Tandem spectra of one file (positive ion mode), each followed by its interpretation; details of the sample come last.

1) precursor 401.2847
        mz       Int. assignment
   112.087        447 C5H10N3+
   175.119        137 C6H15N4O2+
   183.149        267 C10H19N2O+
   225.170        999 C11H21N4O+
   242.197        190 C11H24N5O+
   253.165        156 C12H21N4O2+
   271.174        367 C12H23N4O3+
   288.201        810 C12H26N5O3+
   384.259        359 C18H34N5O4+ (NH3 lost)
   401.284        949 C18H37N6O4+ (precursor)
Which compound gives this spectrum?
[M+H]+ of C18H36N6O4; a weak lead is Arg-Ile-Ile, CCC(C)C(NC(=O)C(NC(=O)C(N)CCCN=C(N)N)C(C)CC)C(=O)O or something close to it. Elutes at 192 s.

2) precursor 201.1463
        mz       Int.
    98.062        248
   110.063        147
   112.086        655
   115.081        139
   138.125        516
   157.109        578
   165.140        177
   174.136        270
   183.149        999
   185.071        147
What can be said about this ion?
Mass differences fit HCN to 174.136. No confident formula. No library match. Elutes at 194 s.

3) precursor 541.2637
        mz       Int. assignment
   138.056        292
   149.133        254  C11H17+
   243.172        214 C17H23O+
   269.186        235
   271.204        220 C19H27O+
   311.197        336 C21H27O2+
   329.210        999 C21H29O3+
   330.212        234
   347.220        835 C21H31O4+
   348.226        203
What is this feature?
[M+H]+ of C27H40O11; a weak lead is CC12CCC(OC3OC(C(=O)O)C(O)C(O)C3O)CC1CCC1C2C(=O)CC2(C)C1CCC2(O)C(=O)CO or something close to it. Elutes at 237 s.
Ranked candidates for C27H40O11 [M+H]+: 33% CC12CCC(OC3OC(C(=O)O)C(O)C(O)C3O)CC1CCC1C2C(=O)CC2(C)C1CCC2(O)C(=O)CO; 23% CC12CCC(O)CC1CCC1C2C(=O)CC2(C)C1CCC2(O)C(=O)COC1OC(C(=O)O)C(O)C(O)C1O; 44% none of these

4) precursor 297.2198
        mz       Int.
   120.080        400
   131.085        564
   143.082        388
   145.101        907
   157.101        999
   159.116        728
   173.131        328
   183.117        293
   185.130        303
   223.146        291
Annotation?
Formula candidates: C21H29O+ 0.90. Under C21H29O+: peaks explained: 223.146 C17H19+, 185.130 C14H17+, 183.117 C14H15+, 173.131 C13H17+, 159.116 C12H15+, 157.101 C12H13+, 145.101 C11H13+, 131.085 C10H11+. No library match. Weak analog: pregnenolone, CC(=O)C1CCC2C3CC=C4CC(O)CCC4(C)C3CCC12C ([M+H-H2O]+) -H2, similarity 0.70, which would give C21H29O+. Elutes at 236 s.

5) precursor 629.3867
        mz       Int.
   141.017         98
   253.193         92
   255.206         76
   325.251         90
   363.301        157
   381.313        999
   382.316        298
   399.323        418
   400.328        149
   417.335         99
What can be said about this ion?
Ion C33H57O11+, likely [M+H]+ of C33H56O11; structure open. Some main peaks are unassigned, so the spectrum may be mixed. Elutes at 283 s.

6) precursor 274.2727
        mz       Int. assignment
   102.092         29 C5H12NO+
   106.087         63 C4H12NO2+
   107.088         23
   145.098         21
   176.144         28
   230.243         63
   256.216         27
   256.264        242 C16H34NO+ (H2O lost)
   257.263         65
   274.272        999 C16H36NO2+ (precursor)
Which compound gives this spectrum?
Ion C16H36NO2+, likely [M+H]+ of C16H35NO2; structure open. Elutes at 290 s.
Ranked candidates: 7% Lauryldiethanolamine, CCCCCCCCCCCCN(CCO)CCO as [M+H]+; 4% Palmitic acid, CCCCCCCCCCCCCCCC(=O)O as [M+NH4]+; 89% none of these

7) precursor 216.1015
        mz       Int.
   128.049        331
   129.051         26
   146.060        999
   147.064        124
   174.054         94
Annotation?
Formula candidates: C13H14NO2+ 0.89. Top candidate: [M+H]+ of C13H13NO2. Under C13H14NO2+: main product ions: 174.054 C10H8NO2+, 146.060 C9H8NO+, 128.049 C9H6N+. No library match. Elutes at 287 s.

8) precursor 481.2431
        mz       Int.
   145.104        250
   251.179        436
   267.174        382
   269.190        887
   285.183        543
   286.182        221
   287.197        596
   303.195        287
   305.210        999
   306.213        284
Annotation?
Mass differences fit C6H8O6 to 305.210. No confident formula. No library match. Elutes at 210 s.

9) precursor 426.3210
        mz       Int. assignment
   145.098        105
   159.118        123
   199.151        120
   201.165        116  C15H21+
   209.124         96
   213.165        108  C16H21+
   227.177        103  C17H23+
   355.261        999 C24H35O2+ (H9NO3 lost)
   356.266        199
   373.267        156
Annotation?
[M+NH4]+ of C24H40O5; a weak lead is cholic acid, CC(CCC(=O)O)C1CCC2C3C(O)CC4CC(O)CCC4(C)C3CC(O)C12C or something close to it. Elutes at 300 s.
Ranked candidates for C24H40O5 [M+NH4]+: 11% cholic acid, CC(CCC(=O)O)C1CCC2C3C(O)CC4CC(O)CCC4(C)C3CC(O)C12C; 8% 1beta,3alpha,7alpha-Trihydroxy-5beta-cholan-24-oic Acid, CC(CCC(=O)O)C1CCC2C3C(O)CC4CC(O)CC(O)C4(C)C3CCC12C; 6% CC(C(=O)O)C(C)C1CCC2C3C(O)CC4CC(O)CCC4(C)C3CC(O)C12C; 4% avicholic acid, CC(CCC(=O)O)C1C(O)CC2C3C(O)CC4CC(O)CCC4(C)C3CCC21C; 71% none of these

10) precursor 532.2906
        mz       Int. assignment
   138.056        399 C7H8NO2+
   204.087        255 C8H14NO5+
   323.239        249
   335.234        232 C24H31O+
   339.203        318
   339.241        610
   341.254        311
   357.218        504
   357.250        604
   359.267        999
Which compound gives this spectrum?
Ion C26H46NO8S+, likely [M+H]+ of C26H45NO8S; structure open. This scan alone may not settle the call. Elutes at 215 s.

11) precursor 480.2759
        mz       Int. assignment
   126.022        809 C2H8NO3S+
   199.148        645  C15H19+
   208.064        724 C7H14NO4S+
   209.133        775  C16H17+
   213.163        595  C16H21+
   227.143        840 C16H19O+
   287.201        823
   319.239        637  C24H31+
   337.250        999 C24H33O+
   462.266        804 C26H40NO4S+ (H2O lost)
Which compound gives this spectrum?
Ion formula probably C26H42NO5S+. Elutes at 249 s.

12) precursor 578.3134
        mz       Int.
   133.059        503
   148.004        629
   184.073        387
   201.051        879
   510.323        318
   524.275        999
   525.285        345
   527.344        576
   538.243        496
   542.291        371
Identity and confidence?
Mass differences fit 2 H2O to 542.291. No confident formula. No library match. Elutes at 292 s.

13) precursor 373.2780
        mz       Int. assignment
   129.103        999 C6H13N2O+
   152.144        101 C10H18N+
   197.130        222
   197.165        738 C11H21N2O+
   224.176        188
   225.150        136
   242.195        112
   243.135        101 C11H19N2O4+
   245.181        198
   256.147        140
Which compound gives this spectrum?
Ion formula probably C18H37N4O4+. Elutes at 191 s.
Ranked candidates for C18H36N4O4 [M+H]+: 23% Lys-Leu-Leu, CC(C)CC(NC(=O)C(CC(C)C)NC(=O)C(N)CCCCN)C(=O)O; 11% Lys-Ile-Ile, CCC(C)C(NC(=O)C(NC(=O)C(N)CCCCN)C(C)CC)C(=O)O; 9% Lys-Ile-Leu, CCC(C)C(NC(=O)C(N)CCCCN)C(=O)NC(CC(C)C)C(=O)O; 6% Lys-Leu-Ile, CCC(C)C(NC(=O)C(CC(C)C)NC(=O)C(N)CCCCN)C(=O)O; 4% Leu-Lys-Leu, CC(C)CC(N)C(=O)NC(CCCCN)C(=O)NC(CC(C)C)C(=O)O; 47% none of these

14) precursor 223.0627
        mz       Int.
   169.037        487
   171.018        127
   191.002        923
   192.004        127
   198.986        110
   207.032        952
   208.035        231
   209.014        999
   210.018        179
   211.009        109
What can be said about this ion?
Reads as metal adduct ion. Elutes at 283 s.

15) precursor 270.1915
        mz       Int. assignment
   110.071        225  C5H8N3+
   112.088        384
   120.082        285
   129.095        180
   138.126        373  C9H16N+
   140.080        166 C6H10N3O+
   157.110        392
   183.151        999
   225.170        226 C11H21N4O+ (CH3NO lost)
   242.198        333 C11H24N5O+ (CO lost)
Which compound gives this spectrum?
Ion formula probably C12H24N5O2+. Elutes at 193 s.
Ranked candidates for C12H23N5O2 [M+H]+: 34% cyclo(L-Leu-Arg), CC(C)CC1NC(=O)C(CCCNC(=N)N)NC1=O; 66% none of these

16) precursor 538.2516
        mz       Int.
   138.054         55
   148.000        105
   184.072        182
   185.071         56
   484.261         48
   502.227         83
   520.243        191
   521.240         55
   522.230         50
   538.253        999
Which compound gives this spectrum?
Mass differences fit H2O to 520.243. No confident formula. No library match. Elutes at 282 s.

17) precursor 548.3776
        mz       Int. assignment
   126.054        554 C6H8NO2+
   127.056         58
   138.055        812 C7H8NO2+
   139.056         50
   144.066        232 C6H10NO3+
   168.065        395 C8H10NO3+
   184.073        212
   186.076        447 C8H12NO4+
   204.086        999 C8H14NO5+
   205.090        127
What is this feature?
Ion formula probably C28H54NO9+. Elutes at 281 s.
Ranked candidates for C28H53NO9 [M+H]+: 16% CCCCCCCCCCCCCCCC(=O)OCC(C)(O)COC1OC(CO)C(O)C(O)C1NC(C)=O; 84% none of these

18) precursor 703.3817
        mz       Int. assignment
   126.018         58 C5H4NO3+
   126.055        281 C6H8NO2+
   127.057         46
   138.054        333 C7H8NO2+
   144.063         51
   168.067        246 C5H14NO3S+
   186.075        287 C8H12NO4+
   204.085        999
   205.090        118
   464.287         61
Best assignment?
[M+H]+ of C34H58N2O11S; a weak lead is CC(=O)NC1C(OC2CCC3(C)C(C2)CC(O)C2C3CCC3(C)C(C(C)CCC(=O)NCCS(=O)(=O)O)CCC23)OC(CO)C(O)C1O or something close to it. Elutes at 244 s.
Ranked candidates for C34H58N2O11S [M+H]+: 36% CC(=O)NC1C(OC2CCC3(C)C(C2)CC(O)C2C3CCC3(C)C(C(C)CCC(=O)NCCS(=O)(=O)O)CCC23)OC(CO)C(O)C1O; 10% CC(=O)NC1C(OC2CCC3(C)C(CCC4C3CC(O)C3(C)C(C(C)CCC(=O)NCCS(=O)(=O)O)CCC43)C2)OC(CO)C(O)C1O; 5% CC(=O)NC1C(OC2CC3CC(O)CCC3(C)C3CCC4(C)C(C(C)CCC(=O)NCCS(=O)(=O)O)CCC4C23)OC(CO)C(O)C1O (in silico); 49% none of these

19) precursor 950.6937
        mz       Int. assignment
   413.303        910 C27H41O3+
   414.307        285
   431.313        999 C27H43O4+
   432.318        277
   449.324         57
   464.280        159
   465.287         57
   484.361        735
   485.365        230
   489.318        162
Identity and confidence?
[2M+NH4]+ of C27H46O6; probably CC(CCC(O)C(C)C(=O)O)C1CCC2C3C(O)CC4CC(O)CCC4(C)C3CC(O)C12C or a near isomer. This ion alone may not settle the call. Elutes at 310 s.

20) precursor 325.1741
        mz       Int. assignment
   110.070        137
   129.100        208
   136.076        620 C8H10NO+
   137.081        128
   147.114        106 C6H15N2O2+
   152.058         95
   164.070        999 C9H10NO2+
   182.075        116
   185.091        132 C8H13N2O3+
   233.037        114
Best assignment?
Ion formula probably C16H25N2O5+. This ion alone may not settle the call. Elutes at 187 s.

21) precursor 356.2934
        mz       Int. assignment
   107.085        613   C8H11+
   133.101        668  C10H13+
   135.117        597  C10H15+
   147.116        621  C11H15+
   159.117        579  C12H15+
   161.134        999
   175.147        780  C13H19+
   177.130        797
   201.163        972  C15H21+
   215.179        626  C16H23+
What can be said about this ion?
Ion C24H38NO+, likely [M+H-2H2O]+ of C24H41NO3; structure open. Elutes at 306 s.
Ranked candidates: 16% CC(CCC(N)=O)C1CCC2C3C(O)CC4CC(O)CCC4(C)C3CCC12C as [M+H-2H2O]+; 11% CC(CCC(N)=O)C1CCC2C3CC(O)C4CC(O)CCC4(C)C3CCC12C as [M+H-2H2O]+ (in silico); 10% CC(CCC(N)=O)C1CCC2C3=CCC4CC(O)CCC4(C)C3CCC21C as [M+H-H2O]+; 63% none of these

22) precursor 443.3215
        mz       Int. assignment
   110.072         75
   120.082         81  C8H10N+
   171.146        180
   183.156         79
   185.164        999 C10H21N2O+
   186.163        113
   187.107         95 C8H15N2O3+
   199.142         82 C10H19N2O2+
   213.156        666
   231.170        353 C11H23N2O3+
What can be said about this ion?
Ion formula probably C22H43N4O5+. Elutes at 215 s.
Ranked candidates for C22H42N4O5 [M+H]+: 18% CC(C)CC(NC(=O)C(NC(=O)C(CC(C)C)NC(=O)C(N)C(C)C)C(C)C)C(=O)O; 82% none of these

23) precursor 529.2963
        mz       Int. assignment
   115.086        160 C5H11N2O+
   129.101         75 C6H13N2O+
   143.081        343 C6H11N2O2+
   157.099        103
   185.166        134 C10H21N2O+
   187.107        999 C8H15N2O3+
   201.122         67 C9H17N2O3+
   229.155         67 C11H21N2O3+
   256.165        283
   274.140        141
Best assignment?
Ion formula probably C26H45N2O7S+. This scan alone may not settle the call. Elutes at 189 s.
Ranked candidates for C26H41NO7S [M+NH4]+: 11% CC(CCC(=O)NCCS(=O)(=O)O)C1CCC2C3C(O)CC4=CC(=O)CCC4(C)C3CC(O)C12C (in silico); 89% none of these

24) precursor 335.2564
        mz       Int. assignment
   107.085        448   C8H11+
   133.100        544  C10H13+
   147.115        688
   159.117        999  C12H15+
   161.128        526
   171.118        450  C13H15+
   199.144        534
   215.178        410  C16H23+
   281.226        916 C21H29+ (3 H2O lost)
   299.232        429
Annotation?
Ion C21H35O3+, likely [M+H]+ of C21H34O3; structure open. Likely class: Steroids and steroid derivatives. Elutes at 260 s.
Ranked candidates for C21H34O3 [M+H]+: 17% CC(=O)C1CCC2C3CC(O)C4CC(O)CCC4(C)C3CCC12C; 15% 5alpha-pregnan-3alpha,11beta-diol-20-one, CC(=O)C1CCC2C3CCC4CC(O)CCC4(C)C3C(O)CC12C; 12% CC(=O)C1(O)CCC2C3CCC4CC(O)CCC4(C)C3CCC21C; 9% 3alpha,12alpha-Dihydroxy-5beta-pregnan-20-one, CC(=O)C1CCC2C3CCC4CC(O)CCC4(C)C3CC(O)C12C; 4% CC(=O)C1CC(O)C2C3CCC4CCCCC4(C)C3CC(O)C12C; 43% none of these

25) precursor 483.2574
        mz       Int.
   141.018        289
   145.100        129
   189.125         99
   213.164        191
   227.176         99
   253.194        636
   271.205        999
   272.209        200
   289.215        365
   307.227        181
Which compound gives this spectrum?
Mass differences fit C6H8O6 to 307.227. No confident formula. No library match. Elutes at 225 s.

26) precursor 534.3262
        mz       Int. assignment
   126.055        964 C6H8NO2+
   138.054        624 C7H8NO2+
   144.066        193 C6H10NO3+
   168.063        287
   186.076        149 C8H12NO4+
   204.087        999 C8H14NO5+
   205.086         91 C12H13O3+
   337.255        194
   462.267        371 C22H40NO9+ (C4H8O lost)
   463.259        104
Which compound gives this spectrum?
Ion formula probably C26H48NO10+. Elutes at 264 s.

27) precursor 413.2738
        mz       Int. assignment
   120.082         50
   129.104         94
   136.074         56
   138.055         58 C7H8NO2+
   142.068         58
   157.134        199 C8H17N2O+
   183.151        125 C10H19N2O+
   229.154        999 C11H21N2O3+
   230.155        108
   237.140         45
Annotation?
Ion C20H37N4O5+, likely [M+H]+ of C20H36N4O5; structure open. Elutes at 194 s.
Ranked candidates for C20H36N4O5 [M+H]+: 6% CCC(C)C(NC(=O)C1CCCN1C(=O)C(NC(=O)C(C)N)C(C)CC)C(=O)O (in silico); 4% CCC(C)C(N)C(=O)NC(C)C(=O)N1CCCC1C(=O)NC(C(=O)O)C(C)CC (in silico); 90% none of these

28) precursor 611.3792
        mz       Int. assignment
   145.102        150  C11H13+
   204.087        166
   253.196        134  C19H25+
   255.213        173
   271.205        152 C19H27O+
   381.313        999 C27H41O+
   382.322        187
   396.295        126
   399.324        223 C27H43O2+
   557.348        377 C33H49O7+ (3 H2O lost)
Identity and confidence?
Ion formula probably C33H55O10+. Elutes at 285 s.

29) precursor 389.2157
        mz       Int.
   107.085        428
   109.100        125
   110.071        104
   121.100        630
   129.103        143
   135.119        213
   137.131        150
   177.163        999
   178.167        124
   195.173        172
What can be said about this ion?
Small ions: 129.103 C6H13N2O+. No confident formula. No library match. Elutes at 202 s.

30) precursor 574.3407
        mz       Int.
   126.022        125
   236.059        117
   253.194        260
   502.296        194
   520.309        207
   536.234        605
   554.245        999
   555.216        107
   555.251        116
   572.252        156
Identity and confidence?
Ion formula probably C29H52NO8S+. Some main peaks are unassigned, so the spectrum may be mixed. Elutes at 263 s.

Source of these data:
Source given for the study: animalia
MS platform: maXis
Preparation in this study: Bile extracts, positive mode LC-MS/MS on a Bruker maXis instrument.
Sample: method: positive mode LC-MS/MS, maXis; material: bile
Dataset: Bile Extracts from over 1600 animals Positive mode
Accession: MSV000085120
